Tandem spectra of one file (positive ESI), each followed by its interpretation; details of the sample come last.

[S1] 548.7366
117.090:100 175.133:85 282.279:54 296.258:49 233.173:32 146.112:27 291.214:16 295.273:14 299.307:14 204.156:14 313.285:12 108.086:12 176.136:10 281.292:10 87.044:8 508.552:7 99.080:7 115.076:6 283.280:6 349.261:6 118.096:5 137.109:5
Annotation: Low-mass fragments fit 115.076 C6H11O2+, 87.044 C4H7O2+. No confident formula. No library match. tR 8.7 min.

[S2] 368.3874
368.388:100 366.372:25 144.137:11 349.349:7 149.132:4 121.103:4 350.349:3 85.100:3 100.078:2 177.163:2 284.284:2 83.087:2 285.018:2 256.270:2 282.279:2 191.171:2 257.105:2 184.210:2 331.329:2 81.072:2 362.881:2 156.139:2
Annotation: Ion formula probably C24H50NO+. A better scan would help confirm this. tR 8.9 min.

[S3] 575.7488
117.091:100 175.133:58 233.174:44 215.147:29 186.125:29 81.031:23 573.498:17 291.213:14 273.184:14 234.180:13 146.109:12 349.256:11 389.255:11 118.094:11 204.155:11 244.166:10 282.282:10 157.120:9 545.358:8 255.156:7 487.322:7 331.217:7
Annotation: Low-mass fragments fit 117.091 C6H13O2+. No confident formula. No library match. tR 8.9 min.

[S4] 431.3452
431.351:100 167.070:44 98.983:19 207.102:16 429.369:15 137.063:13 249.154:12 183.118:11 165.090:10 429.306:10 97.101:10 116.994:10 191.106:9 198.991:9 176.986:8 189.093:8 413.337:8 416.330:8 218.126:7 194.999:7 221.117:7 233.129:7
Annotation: Low-mass fragments fit 97.101 C7H13+. No confident formula. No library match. tR 9.0 min.

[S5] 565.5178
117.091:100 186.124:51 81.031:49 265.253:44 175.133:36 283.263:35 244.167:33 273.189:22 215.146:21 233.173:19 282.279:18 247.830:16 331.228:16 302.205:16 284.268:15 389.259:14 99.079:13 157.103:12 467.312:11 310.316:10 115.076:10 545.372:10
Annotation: Ion formula probably C36H69O4+. A better scan would help confirm this. tR 8.8 min.

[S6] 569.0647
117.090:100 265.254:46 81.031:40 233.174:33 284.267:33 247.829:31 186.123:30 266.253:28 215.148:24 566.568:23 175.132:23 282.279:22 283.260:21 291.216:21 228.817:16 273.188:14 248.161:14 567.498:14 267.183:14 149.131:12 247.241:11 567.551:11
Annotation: Low-mass fragments fit 149.131 C11H17+. No confident formula. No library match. tR 8.8 min.

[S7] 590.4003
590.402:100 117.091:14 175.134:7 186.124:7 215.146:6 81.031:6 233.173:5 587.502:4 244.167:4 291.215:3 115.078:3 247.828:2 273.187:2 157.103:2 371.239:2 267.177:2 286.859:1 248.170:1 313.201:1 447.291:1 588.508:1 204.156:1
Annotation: Ion formula probably C32H57NNaO7+. Another ion of the same compound would help confirm this. tR 9.0 min.

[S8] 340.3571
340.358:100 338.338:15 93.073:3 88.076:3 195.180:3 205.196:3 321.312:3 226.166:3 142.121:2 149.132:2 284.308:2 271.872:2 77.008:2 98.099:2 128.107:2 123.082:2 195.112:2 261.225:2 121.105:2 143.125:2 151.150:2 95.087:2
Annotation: Ion formula probably C22H46NO+. tR 8.8 min.

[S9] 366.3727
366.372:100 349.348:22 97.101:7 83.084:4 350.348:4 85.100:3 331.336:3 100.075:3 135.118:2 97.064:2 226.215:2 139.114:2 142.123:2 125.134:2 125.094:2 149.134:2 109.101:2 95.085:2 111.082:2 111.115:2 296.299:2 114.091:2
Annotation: Neutral losses: H2O + NH3 to 331.336. Tentatively the lipid FA 24:1 amide (C24H47NO, [M+H]+). tR 8.9 min.

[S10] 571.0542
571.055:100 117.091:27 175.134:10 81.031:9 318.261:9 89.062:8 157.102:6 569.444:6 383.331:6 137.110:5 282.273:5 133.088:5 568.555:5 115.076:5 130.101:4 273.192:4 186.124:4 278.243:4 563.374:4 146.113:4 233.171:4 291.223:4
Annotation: Low-mass fragments fit 117.091 C6H13O2+, 115.076 C6H11O2+. No confident formula. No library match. tR 8.8 min.

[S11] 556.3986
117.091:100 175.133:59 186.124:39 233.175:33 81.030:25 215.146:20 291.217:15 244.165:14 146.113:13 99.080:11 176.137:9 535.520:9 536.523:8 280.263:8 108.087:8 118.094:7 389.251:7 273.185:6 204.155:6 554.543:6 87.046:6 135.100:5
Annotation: Ion formula probably C34H54NO5+. A better scan would help confirm this. tR 8.7 min.

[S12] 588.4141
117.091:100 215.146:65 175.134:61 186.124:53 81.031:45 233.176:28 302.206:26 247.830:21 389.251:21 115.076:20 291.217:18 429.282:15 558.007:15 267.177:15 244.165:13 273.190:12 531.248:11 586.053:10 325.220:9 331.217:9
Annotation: Low-mass fragments fit 117.091 C6H13O2+, 115.076 C6H11O2+. No confident formula. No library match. tR 9.0 min.

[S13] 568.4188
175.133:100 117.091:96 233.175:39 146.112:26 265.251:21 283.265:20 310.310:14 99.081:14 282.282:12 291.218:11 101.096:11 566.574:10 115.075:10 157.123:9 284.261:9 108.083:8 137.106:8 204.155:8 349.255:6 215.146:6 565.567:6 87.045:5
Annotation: Ion formula probably C32H58NO7+. tR 8.9 min.

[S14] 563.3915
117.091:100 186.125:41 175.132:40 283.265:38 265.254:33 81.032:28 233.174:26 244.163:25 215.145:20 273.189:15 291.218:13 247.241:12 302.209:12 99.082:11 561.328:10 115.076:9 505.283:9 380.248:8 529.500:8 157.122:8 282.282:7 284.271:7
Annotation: Ion formula probably C33H55O7+. A better scan would help confirm this. tR 8.8 min.

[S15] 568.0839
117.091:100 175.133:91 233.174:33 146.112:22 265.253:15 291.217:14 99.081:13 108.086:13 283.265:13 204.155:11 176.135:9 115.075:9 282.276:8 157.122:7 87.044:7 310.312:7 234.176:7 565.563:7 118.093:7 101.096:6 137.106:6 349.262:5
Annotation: Low-mass fragments fit 115.075 C6H11O2+, 99.081 C6H11O+, 87.044 C4H7O2+. No confident formula. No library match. tR 8.9 min.

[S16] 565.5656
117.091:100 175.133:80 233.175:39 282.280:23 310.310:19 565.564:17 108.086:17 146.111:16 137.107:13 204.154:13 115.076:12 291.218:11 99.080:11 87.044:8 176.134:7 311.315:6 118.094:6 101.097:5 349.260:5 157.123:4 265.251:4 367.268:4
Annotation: [M+H]+ of C36H72N2O2; probably N-[2-(hexadecanoylamino)ethyl]octadecanamide, CCCCCCCCCCCCCCCCCC(=O)NCCNC(=O)CCCCCCCCCCCCCCC or a near isomer. Likely class: Fatty Acyls. tR 9.0 min.
Chance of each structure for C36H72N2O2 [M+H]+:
  0.72 N-[2-(hexadecanoylamino)ethyl]octadecanamide, CCCCCCCCCCCCCCCCCC(=O)NCCNC(=O)CCCCCCCCCCCCCCC
  0.28 other

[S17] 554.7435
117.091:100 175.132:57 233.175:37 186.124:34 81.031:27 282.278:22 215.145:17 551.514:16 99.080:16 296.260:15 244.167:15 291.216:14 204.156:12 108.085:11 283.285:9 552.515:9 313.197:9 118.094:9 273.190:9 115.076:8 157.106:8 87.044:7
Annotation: Low-mass fragments fit 115.076 C6H11O2+, 87.044 C4H7O2+. No confident formula. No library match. tR 8.8 min.

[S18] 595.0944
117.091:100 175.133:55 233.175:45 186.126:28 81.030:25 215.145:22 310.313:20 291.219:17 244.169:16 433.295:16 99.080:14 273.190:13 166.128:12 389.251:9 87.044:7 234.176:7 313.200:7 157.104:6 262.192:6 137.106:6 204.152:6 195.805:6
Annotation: Low-mass fragments fit 137.106 C8H13N2+, 87.044 C4H7O2+. No confident formula. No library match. tR 9.1 min.

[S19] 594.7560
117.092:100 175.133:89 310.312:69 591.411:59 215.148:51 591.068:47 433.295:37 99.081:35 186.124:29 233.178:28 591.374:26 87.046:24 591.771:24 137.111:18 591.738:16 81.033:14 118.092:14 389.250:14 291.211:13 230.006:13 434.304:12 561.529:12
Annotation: Low-mass fragments fit 117.092 C6H13O2+, 99.081 C6H11O+. No confident formula. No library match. tR 9.0 min.

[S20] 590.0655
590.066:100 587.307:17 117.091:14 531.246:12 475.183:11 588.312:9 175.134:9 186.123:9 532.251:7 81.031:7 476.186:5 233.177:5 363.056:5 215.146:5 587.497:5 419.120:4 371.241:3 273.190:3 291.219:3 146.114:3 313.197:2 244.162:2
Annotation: Likely inorganic or metal-containing ion. A better scan would help confirm this. tR 9.0 min.

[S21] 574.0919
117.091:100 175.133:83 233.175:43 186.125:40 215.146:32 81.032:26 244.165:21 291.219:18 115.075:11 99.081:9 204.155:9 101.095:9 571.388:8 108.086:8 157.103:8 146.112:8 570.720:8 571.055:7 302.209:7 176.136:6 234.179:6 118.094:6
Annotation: Low-mass fragments fit 99.081 C6H11O+. No confident formula. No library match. tR 8.9 min.

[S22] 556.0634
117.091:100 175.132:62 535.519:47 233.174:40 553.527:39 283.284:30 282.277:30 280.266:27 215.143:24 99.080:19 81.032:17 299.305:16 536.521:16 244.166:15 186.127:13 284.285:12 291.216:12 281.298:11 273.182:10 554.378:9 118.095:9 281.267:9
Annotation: Low-mass fragments fit 117.091 C6H13O2+. No confident formula. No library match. tR 8.7 min.

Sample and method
Instrument: maXis
Study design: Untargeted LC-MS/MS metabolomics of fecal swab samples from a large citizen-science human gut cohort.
Run type: blank
Data set: AmericanGut3K dataset
Tags: Fecal
Accession: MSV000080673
